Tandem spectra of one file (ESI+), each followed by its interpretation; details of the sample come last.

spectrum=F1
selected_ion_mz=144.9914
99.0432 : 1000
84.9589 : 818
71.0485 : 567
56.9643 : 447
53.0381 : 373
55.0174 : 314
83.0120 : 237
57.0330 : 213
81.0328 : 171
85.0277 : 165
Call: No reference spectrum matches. No formula scored well. Fragments with one fitting formula: 83.0120 C4H3O2+. Observed at 7.5 min.

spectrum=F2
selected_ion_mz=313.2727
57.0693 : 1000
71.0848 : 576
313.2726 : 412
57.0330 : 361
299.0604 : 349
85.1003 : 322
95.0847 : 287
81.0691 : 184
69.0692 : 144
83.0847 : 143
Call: A weak lead: MG 16:0, C19H38O4, [M+H-H2O]+. Observed at 7.6 min.
Peak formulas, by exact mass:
- 313.2726 C19H37O3+ precursor
- 95.0847 C7H11+
- 85.1003 C6H13+
- 83.0847 C6H11+
- 81.0691 C6H9+
- 71.0848 C5H11+
- 69.0692 C5H9+
- 57.0693 C4H9+
- 57.0330 C3H5O+

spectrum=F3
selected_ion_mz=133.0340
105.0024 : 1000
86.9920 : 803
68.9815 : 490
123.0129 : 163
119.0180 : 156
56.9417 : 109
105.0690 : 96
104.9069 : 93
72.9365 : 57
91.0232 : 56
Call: Probably not a sample metabolite as such: magnesium adduct ion, MgC3H9O4+. Observed at 7.6 min.

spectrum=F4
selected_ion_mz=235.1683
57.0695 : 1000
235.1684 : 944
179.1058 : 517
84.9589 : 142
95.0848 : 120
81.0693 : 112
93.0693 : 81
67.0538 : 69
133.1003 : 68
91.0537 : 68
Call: Tentatively 3,5-Ditert-butyl-4-hydroxybenzaldehyde, CC(C)(C)c1cc(C=O)cc(C(C)(C)C)c1O or a related isomer (C15H22O2, [M+H]+). Observed at 7.6 min.
Peak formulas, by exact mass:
- 235.1684 C15H23O2+ precursor
- 179.1058 C11H15O2+ loss of C4H8
- 133.1003 C10H13+ loss of C5H10O2
- 95.0848 C7H11+ loss of C8H12O2
- 93.0693 C7H9+ loss of C8H14O2
- 91.0537 C7H7+ loss of C8H16O2
- 81.0693 C6H9+ loss of C9H14O2
- 67.0538 C5H7+ loss of C10H16O2
- 57.0695 C4H9+ loss of C11H14O2
Chance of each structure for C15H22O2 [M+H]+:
- 36% 3,5-Ditert-butyl-4-hydroxybenzaldehyde, CC(C)(C)c1cc(C=O)cc(C(C)(C)C)c1O
- 12% 3,5-Di-tert-butylsalicylaldehyde, CC(C)(C)c1cc(C=O)c(O)c(C(C)(C)C)c1
- 52% none of these

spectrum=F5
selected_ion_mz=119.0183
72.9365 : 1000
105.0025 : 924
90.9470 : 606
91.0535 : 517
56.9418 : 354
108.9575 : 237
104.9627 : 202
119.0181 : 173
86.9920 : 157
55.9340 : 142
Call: Probably not a sample metabolite as such: magnesium adduct ion, MgC2H7O4+. Observed at 7.6 min.

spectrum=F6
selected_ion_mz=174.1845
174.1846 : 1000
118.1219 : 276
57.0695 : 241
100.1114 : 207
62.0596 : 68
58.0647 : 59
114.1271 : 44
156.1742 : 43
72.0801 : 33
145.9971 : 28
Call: Likely 2-(dibutylamino)ethanol, CCCCN(CCO)CCCC (C10H23NO, [M+H]+). Likely class: Organonitrogen compounds. Observed at 7.5 min.
Peak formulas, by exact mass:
- 174.1846 C10H24NO+ precursor
- 156.1742 C10H22N+ loss of H2O
- 118.1219 C6H16NO+ (piece *N(CCO)CCCC)
- 114.1271 C7H16N+ loss of C3H8O
- 100.1114 C6H14N+ loss of C4H10O
- 72.0801 C4H10N+ loss of C6H14O
- 62.0596 C2H8NO+ loss of C8H16
- 58.0647 C3H8N+ loss of C7H16O
- 57.0695 C4H9+ (piece *CCCC)
Chance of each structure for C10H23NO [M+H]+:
- 79% 2-(dibutylamino)ethanol, CCCCN(CCO)CCCC
- 21% none of these

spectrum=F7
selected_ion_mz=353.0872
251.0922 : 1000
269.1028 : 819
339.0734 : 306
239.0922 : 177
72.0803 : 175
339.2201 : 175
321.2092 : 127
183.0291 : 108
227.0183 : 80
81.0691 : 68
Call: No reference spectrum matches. No formula scored well. Fragments with one fitting formula: 81.0691 C6H9+, 72.0803 C4H10N+. Observed at 7.4 min.

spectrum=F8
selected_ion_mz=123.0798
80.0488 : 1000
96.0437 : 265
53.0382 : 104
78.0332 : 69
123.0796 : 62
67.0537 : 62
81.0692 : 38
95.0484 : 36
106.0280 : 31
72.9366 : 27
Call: Ion formula probably C8H11O+. Another ion of the same compound would help confirm this. Much of the strong signal is not assigned to this ion. Observed at 7.6 min.

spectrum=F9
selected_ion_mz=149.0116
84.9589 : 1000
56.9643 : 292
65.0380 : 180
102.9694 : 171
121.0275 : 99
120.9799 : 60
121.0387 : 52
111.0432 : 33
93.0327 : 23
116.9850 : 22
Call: Probably not a sample metabolite as such: calcium adduct ion, CaC3H9O4+. This scan alone may not settle the call. Observed at 7.6 min.

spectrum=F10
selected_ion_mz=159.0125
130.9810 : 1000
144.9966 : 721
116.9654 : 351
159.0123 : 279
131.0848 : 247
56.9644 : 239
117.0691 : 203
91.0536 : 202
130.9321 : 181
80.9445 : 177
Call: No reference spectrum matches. No formula scored well. Mass differences fit C2H4 to 130.9810, C3H6 to 116.9654. Observed at 7.5 min.

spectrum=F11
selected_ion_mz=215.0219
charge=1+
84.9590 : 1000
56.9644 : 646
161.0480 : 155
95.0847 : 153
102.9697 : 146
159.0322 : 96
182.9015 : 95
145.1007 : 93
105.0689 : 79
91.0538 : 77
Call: Probably not a sample metabolite as such: calcium adduct ion, CaC7H11O5+. Observed at 7.4 min.

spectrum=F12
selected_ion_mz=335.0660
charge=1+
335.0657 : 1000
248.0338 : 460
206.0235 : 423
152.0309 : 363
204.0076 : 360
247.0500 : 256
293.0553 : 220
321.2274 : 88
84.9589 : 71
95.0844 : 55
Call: Likely Acetaminophen mercapturate, CC(=O)Nc1ccc(O)c(SCC(NC(C)=O)C(=O)O)c1 (C13H16N2O5S, [M+Na]+). Likely class: Carboxylic acids and derivatives. Observed at 7.6 min.
Peak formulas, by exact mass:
- 335.0657 C13H16N2NaO5S+ precursor
- 293.0553 C11H14N2NaO4S+ loss of C2H2O
- 248.0338 C10H11NNaO3S+ loss of C3H5NO2
- 247.0500 C10H12N2NaO2S+ loss of C3H4O3
- 206.0235 C8H9NNaO2S+ loss of C5H7NO3
- 204.0076 C8H7NNaO2S+ loss of C5H9NO3
- 152.0309 C5H7NNaO3+ loss of C8H9NO2S
- 95.0844 C7H11+
Chance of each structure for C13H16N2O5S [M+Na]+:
- 72% Acetaminophen mercapturate, CC(=O)Nc1ccc(O)c(SCC(NC(C)=O)C(=O)O)c1
- 28% none of these

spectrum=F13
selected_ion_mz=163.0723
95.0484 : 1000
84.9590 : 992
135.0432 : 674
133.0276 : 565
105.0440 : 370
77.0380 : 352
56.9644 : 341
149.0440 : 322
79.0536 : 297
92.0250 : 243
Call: The ion is C8H12NaO2+. Another ion of the same compound would help confirm this. Observed at 7.4 min.

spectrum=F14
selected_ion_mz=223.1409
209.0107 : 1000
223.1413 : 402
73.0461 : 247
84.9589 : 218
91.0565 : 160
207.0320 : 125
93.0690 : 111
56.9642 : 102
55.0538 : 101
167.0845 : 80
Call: The ion is C10H20N2NaO2+. Another ion of the same compound would help confirm this. Much of the strong signal is not assigned to this ion. Observed at 7.6 min.

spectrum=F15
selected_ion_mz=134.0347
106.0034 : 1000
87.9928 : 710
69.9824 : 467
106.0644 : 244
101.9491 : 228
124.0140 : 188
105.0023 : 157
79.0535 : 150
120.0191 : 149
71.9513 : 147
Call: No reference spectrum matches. No formula scored well. Mass differences fit C2H4 to 106.0034, C2H6O to 87.9928. Fragments with one fitting formula: 79.0535 C6H7+. Observed at 7.6 min.

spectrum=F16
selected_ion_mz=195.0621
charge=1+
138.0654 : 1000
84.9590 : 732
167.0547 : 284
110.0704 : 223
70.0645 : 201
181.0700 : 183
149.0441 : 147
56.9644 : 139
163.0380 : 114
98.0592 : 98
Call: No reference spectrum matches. No formula scored well. Fragments with one fitting formula: 138.0654 C6H8N3O+. Observed at 7.5 min.

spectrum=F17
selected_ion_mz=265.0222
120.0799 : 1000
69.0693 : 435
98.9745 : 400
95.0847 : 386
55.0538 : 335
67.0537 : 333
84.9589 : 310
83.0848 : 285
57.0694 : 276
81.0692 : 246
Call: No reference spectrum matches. No formula scored well. Mass differences fit C6H12O6 to 84.9589. Fragments with one fitting formula: 57.0694 C4H9+, 55.0538 C4H7+. Observed at 7.6 min.

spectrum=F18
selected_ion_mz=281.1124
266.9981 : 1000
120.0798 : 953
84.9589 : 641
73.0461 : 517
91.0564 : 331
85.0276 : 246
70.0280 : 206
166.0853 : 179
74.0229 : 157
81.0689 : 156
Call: C13H17N2O5+; most likely C13H16N2O5 as [M+H]+. No structure assigned. Much of the strong signal is not assigned to this ion. Observed at 7.6 min.

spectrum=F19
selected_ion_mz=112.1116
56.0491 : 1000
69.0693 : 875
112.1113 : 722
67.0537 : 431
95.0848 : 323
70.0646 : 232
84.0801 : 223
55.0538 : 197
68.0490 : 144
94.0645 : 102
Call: C7H14N+; most likely C7H13N as [M+H]+. No structure assigned. Observed at 7.5 min.
Peak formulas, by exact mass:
- 112.1113 C7H14N+ precursor
- 95.0848 C7H11+ loss of NH3
- 84.0801 C5H10N+ loss of C2H4
- 70.0646 C4H8N+ loss of C3H6
- 69.0693 C5H9+ loss of C2H5N
- 68.0490 C4H6N+ loss of C3H8
- 67.0537 C5H7+ loss of C2H7N
- 56.0491 C3H6N+ loss of C4H8
- 55.0538 C4H7+ loss of C3H7N

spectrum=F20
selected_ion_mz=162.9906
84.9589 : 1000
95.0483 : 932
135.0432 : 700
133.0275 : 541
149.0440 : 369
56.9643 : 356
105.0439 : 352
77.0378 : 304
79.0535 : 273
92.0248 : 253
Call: Probably not a sample metabolite as such: calcium adduct ion, CaC3H7O5+. Observed at 7.6 min.

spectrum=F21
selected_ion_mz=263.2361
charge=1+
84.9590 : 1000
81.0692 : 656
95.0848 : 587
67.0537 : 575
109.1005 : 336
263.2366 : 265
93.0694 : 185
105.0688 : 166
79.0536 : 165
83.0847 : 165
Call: The ion is C18H31O+. Observed at 7.6 min.
Peak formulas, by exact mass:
- 263.2366 C18H31O+ precursor
- 109.1005 C8H13+ loss of C10H18O
- 105.0688 C8H9+ loss of C10H22O
- 95.0848 C7H11+ loss of C11H20O
- 93.0694 C7H9+ loss of C11H22O
- 83.0847 C6H11+ loss of C12H20O
- 81.0692 C6H9+ loss of C12H22O
- 79.0536 C6H7+ loss of C12H24O
- 67.0537 C5H7+ loss of C13H24O

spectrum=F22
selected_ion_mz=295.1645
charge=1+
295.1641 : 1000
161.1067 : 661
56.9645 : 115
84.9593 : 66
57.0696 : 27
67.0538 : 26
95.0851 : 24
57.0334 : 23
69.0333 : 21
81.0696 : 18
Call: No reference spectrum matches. Ranked ion formulas (unconfirmed): C15H23N2O4+ (70% of fragment height). The first would be C15H22N2O4 as [M+H]+. Assuming C15H23N2O4+: assigned ions: 161.1067 C10H13N2+, 57.0696 C4H9+. Observed at 7.5 min.

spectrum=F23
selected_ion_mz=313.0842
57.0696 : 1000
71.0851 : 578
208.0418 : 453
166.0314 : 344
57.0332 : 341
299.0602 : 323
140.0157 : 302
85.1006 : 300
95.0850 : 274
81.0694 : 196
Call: Tentatively Acetaminophen mercapturate, CC(=O)Nc1ccc(O)c(SCC(NC(C)=O)C(=O)O)c1 (C13H16N2O5S, [M+H]+). Likely class: Carboxylic acids and derivatives. This scan alone may not settle the call. Observed at 7.6 min.
Peak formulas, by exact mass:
- 208.0418 C10H10NO2S+ loss of C3H7NO3
- 166.0314 C8H8NOS+ loss of C5H9NO4
- 140.0157 C6H6NOS+ loss of C7H11NO4
- 95.0850 C7H11+
- 85.1006 C6H13+
- 81.0694 C6H9+
- 71.0851 C5H11+
- 57.0696 C4H9+
- 57.0332 C3H5O+
Chance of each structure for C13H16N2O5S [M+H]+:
- 63% Acetaminophen mercapturate, CC(=O)Nc1ccc(O)c(SCC(NC(C)=O)C(=O)O)c1
- 37% none of these

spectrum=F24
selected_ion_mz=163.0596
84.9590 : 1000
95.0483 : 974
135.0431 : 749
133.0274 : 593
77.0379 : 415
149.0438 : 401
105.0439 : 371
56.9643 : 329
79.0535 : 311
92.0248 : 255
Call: Ion formula probably C6H11O5+. Observed at 7.6 min.

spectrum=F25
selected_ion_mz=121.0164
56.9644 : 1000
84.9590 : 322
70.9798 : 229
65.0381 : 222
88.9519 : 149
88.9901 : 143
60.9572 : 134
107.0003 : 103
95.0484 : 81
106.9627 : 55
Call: Probably not a sample metabolite as such: calcium adduct ion, CaC2H9O3+. Observed at 7.6 min.

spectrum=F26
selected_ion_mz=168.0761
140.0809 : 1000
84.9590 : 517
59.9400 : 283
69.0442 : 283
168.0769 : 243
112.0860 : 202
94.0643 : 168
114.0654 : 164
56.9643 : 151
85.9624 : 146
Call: Ion formula probably C7H10N3O2+. Observed at 7.5 min.
Peak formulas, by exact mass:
- 168.0769 C7H10N3O2+ precursor
- 140.0809 C6H10N3O+ loss of CO
- 114.0654 C4H8N3O+ loss of C3H2O
- 112.0860 C5H10N3+ loss of C2O2
- 94.0643 C6H8N+ loss of CH2N2O2
- 69.0442 C3H5N2+ loss of C4H5NO2

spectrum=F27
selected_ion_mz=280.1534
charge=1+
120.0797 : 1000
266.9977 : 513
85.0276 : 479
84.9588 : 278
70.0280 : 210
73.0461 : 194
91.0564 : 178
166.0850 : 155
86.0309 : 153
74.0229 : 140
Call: Ion formula probably C15H22NO4+. Likely class: Carboxylic acids and derivatives. Observed at 7.6 min.
Peak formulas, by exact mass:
- 166.0850 C9H12NO2+ loss of C6H10O2
- 120.0797 C8H10N+ loss of C7H12O4
- 85.0276 C4H5O2+ loss of C11H17NO2
- 74.0229 C2H4NO2+
- 70.0280 C3H4NO+

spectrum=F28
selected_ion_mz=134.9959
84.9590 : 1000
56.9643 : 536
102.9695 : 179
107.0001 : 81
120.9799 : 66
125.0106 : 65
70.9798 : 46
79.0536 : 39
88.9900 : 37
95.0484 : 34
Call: Probably not a sample metabolite as such: calcium adduct ion, CaC2H7O4+. Observed at 7.6 min.

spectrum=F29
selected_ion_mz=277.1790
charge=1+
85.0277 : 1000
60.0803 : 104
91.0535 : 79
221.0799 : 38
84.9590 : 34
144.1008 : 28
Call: Ion formula probably C17H25O3+. This scan alone may not settle the call. Observed at 7.6 min.
Peak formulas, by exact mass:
- 91.0535 C7H7+ loss of C10H18O3
- 85.0277 C4H5O2+ loss of C13H20O
Chance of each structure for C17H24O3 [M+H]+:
- 29% cyclandelate, CC1CC(OC(=O)C(O)c2ccccc2)CC(C)(C)C1
- 7% CC(C)(C)OC(=O)OC1CC2CC1C1C3C=CC(C3)C21
- 4% CC1(OCOC(=O)C2CC3C=CC2C3)CC2CCC1C2
- 60% none of these

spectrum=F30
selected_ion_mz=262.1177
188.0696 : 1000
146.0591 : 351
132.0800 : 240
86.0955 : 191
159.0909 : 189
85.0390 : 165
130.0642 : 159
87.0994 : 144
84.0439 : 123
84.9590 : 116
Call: Tentatively Glycyl-tryptophan, NCC(=O)NC(Cc1c[nH]c2ccccc12)C(=O)O or a related isomer (C13H15N3O3, [M+H]+). Likely class: Carboxylic acids and derivatives. Observed at 7.5 min.
Peak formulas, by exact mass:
- 188.0696 C11H10NO2+ loss of C2H6N2O
- 159.0909 C10H11N2+ loss of C3H5NO3
- 146.0591 C9H8NO+ loss of C4H8N2O2
- 132.0800 C9H10N+ loss of C4H6N2O3
- 130.0642 C9H8N+ loss of C4H8N2O3
- 86.0955 C5H12N+ loss of C8H4N2O3
- 85.0390 C3H5N2O+ loss of C10H11NO2
- 84.0439 C4H6NO+ loss of C9H10N2O2
Chance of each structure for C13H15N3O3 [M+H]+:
- 64% Glycyl-tryptophan, NCC(=O)NC(Cc1c[nH]c2ccccc12)C(=O)O
- 36% none of these

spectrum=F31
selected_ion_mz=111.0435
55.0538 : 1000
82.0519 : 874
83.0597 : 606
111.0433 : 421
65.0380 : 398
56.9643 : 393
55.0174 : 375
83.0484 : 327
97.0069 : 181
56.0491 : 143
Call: C6H7O2+; most likely C6H6O2 as [M+H]+. No structure assigned. Observed at 7.6 min.

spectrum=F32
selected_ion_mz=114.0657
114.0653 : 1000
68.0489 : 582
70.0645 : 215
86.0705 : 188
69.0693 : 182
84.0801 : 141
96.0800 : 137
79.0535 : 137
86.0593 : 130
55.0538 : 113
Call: C4H8N3O+; most likely C4H7N3O as [M+H]+. No structure assigned. Observed at 7.6 min.

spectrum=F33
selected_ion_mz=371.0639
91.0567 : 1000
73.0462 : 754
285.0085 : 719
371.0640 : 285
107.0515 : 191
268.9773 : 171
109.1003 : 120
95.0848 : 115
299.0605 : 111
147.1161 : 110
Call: Reads as siloxane background ion. Observed at 7.7 min.

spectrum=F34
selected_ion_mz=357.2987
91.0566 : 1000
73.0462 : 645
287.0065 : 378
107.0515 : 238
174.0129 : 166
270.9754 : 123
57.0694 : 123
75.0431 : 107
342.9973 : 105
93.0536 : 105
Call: Ion formula probably C21H41O4+. Much of the strong signal is not assigned to this ion. Observed at 7.6 min.

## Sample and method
Sample origin: Homo sapiens
Instrument: Orbitrap Fusion Lumos
Run details: extract: cold ethanol protein precipitation; method: C18 HSS T3, positive mode; material: plasma (NIST SRM 1950)
Study: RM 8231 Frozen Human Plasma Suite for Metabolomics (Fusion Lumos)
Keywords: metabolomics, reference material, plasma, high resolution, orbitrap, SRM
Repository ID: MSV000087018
